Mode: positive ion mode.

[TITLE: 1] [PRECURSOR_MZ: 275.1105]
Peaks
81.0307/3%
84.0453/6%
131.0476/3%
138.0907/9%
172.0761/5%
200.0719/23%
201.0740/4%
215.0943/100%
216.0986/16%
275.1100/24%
Ion formula probably C10H20NaO7+. This ion alone may not settle the call. Much of the strong signal is not assigned to this ion. It comes off at 0.4 min.

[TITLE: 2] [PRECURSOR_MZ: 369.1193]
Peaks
117.0331/3%
135.0432/13% C8H7O2+
145.0277/11% C9H5O2+
163.0390/100% C9H7O3+
164.0417/9%
C17H21O9+; most likely C17H20O9 as [M+H]+. No structure assigned. Class: Cinnamic acids and derivatives. Confidence 0.99. It comes off at 3.0 min.
Possible structures for C17H20O9 [M+H]+ (probability): Methyl chlorogenate, COC(=O)C1(O)CC(O)C(O)C(OC(=O)C=Cc2ccc(O)c(O)c2)C1, p=30% | Methyl-4-O-caffeoylquinate, COC(=O)C1(O)CC(O)C(OC(=O)C=Cc2ccc(O)c(O)c2)C(O)C1, p=11% | 3-O-caffeoyl-1-methylquinic acid, COC1(C(=O)O)CC(O)C(O)C(OC(=O)C=Cc2ccc(O)c(O)c2)C1, p=7% | COC1(C(=O)O)CC(O)C(OC(=O)C=Cc2ccc(O)c(O)c2)C(O)C1, p=3% | COC1(C(=O)O)CCC(OC(=O)C=Cc2ccc(O)c(O)c2)C(O)C1O, p=3% | none of these, p=46%

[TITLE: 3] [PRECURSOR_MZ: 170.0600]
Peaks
102.9698/3%
115.0553/5%
141.0564/44% C10H7N+•
142.0625/15%
170.0600/100% C11H8NO+ precursor
C11H8NO+; most likely C11H7NO as [M+H]+. No structure assigned. Confidence 0.82. It comes off at 2.6 min.

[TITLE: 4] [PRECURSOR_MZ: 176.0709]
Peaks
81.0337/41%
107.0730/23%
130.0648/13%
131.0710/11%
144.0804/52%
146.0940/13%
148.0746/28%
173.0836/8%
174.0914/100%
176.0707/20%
Ion formula probably C10H10NO2+. It comes off at 0.6 min.

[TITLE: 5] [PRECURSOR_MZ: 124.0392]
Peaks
78.0343/28% C5H4N+ loss of CH2O2
79.0430/6%
80.0491/47% C5H6N+ loss of CO2
81.0530/4%
92.0491/8%
96.0446/41% C5H6NO+ loss of CO
107.0724/18%
109.0490/5%
124.0393/100% C6H6NO2+ precursor
[M+H]+ of C6H5NO2, probably nicotinic acid, O=C(O)c1cccnc1. Confidence 0.86. It comes off at 0.3 min.
Possible structures for C6H5NO2 [M+H]+ (probability): nicotinic acid, O=C(O)c1cccnc1, p=86% | none of these, p=14%

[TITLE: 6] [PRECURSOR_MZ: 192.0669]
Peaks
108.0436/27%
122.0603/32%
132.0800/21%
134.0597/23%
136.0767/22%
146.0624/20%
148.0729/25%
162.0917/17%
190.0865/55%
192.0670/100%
Small ions: 122.0603 C7H8NO+. It comes off at 0.4 min.

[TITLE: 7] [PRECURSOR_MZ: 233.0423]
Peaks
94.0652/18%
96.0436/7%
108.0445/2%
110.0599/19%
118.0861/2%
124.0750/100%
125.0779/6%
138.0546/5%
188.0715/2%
Ion formula C10H10NaO5+; adduct and structure open. This ion alone may not settle the call. Much of the strong signal is not assigned to this ion. It comes off at 0.3 min.

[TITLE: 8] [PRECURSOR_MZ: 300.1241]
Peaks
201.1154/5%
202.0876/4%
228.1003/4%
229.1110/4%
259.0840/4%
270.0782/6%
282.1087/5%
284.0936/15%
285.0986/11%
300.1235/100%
Ion formula probably C17H18NO4+. It comes off at 3.0 min.

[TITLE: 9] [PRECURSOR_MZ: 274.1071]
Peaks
144.0811/9% C10H10N+ loss of C5H6O4
188.0691/5%
202.0871/5%
213.0791/7%
216.0642/11% C12H10NO3+ loss of C3H6O
230.0795/6%
244.0612/10% C13H10NO4+ loss of C2H6
259.0835/79% C14H13NO4+•
260.0889/10%
274.1084/100%
C15H16NO4+; most likely C15H15NO4 as [M+H]+. No structure assigned. Confidence 0.89. It comes off at 0.6 min.

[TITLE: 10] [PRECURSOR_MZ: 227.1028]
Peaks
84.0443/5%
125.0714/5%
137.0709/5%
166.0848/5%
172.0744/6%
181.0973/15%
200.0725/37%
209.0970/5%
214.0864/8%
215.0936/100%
Ion formula probably C10H15N2O4+. This spectrum alone may not be enough to confirm it. Much of the strong signal is not assigned to this ion. It comes off at 0.6 min.

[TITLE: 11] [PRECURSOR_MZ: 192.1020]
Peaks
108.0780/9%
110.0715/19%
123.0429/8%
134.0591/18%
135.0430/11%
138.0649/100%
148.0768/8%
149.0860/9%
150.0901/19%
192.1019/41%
Ion formula C11H14NO2+; adduct and structure open. This scan alone may not settle the call. It comes off at 2.7 min.

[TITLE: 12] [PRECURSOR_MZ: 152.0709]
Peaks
80.0504/7%
105.0437/7%
108.0432/7% C6H6NO+ loss of C2H4O
110.0591/43% C6H8NO+ loss of C2H2O
123.0662/8%
124.0740/6%
126.0532/21%
134.0597/100% C8H8NO+ loss of H2O
135.0643/16%
152.0731/14%
Ion formula probably C8H10NO2+. This spectrum alone may not be enough to confirm it. Confidence 0.78. It comes off at 0.9 min.

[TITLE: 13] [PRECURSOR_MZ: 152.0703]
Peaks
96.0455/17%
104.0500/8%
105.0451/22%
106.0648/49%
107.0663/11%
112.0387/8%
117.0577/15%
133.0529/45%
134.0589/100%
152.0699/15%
Neutral losses: H2O to 134.0589, CH2O2 to 106.0648. Small ions: 112.0387 C5H6NO2+, 106.0648 C7H8N+, 105.0451 C6H5N2+, 104.0500 C7H6N+. It comes off at 2.9 min.

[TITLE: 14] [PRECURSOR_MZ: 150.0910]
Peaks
93.0574/15% C6H7N+•
106.0648/8% C7H8N+ loss of C2H4O
108.0443/20% C6H6NO+ loss of C3H6
109.0515/15% C6H7NO+•
122.0615/17%
126.0540/12%
131.0620/8%
133.0531/9%
134.0586/8%
150.0905/100% C9H12NO+ precursor
Ion formula probably C9H12NO+. This scan alone may not settle the call. Confidence 0.82. It comes off at 0.4 min.

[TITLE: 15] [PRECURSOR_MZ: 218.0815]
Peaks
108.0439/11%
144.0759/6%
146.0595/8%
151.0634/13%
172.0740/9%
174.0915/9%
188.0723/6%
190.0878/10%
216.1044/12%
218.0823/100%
Neutral losses: CO2 to 174.0915. Small ions: 144.0759 C5H10N3O2+. It comes off at 0.6 min.

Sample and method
Source given for the study: food metagenome
Acquired on: maXis
Sample: extract: ethanol; material: Copper Moon Kenyan coffee beans raw; method: dilution 1x
Data set: GFOP - Food - Plate16 fruit/veg
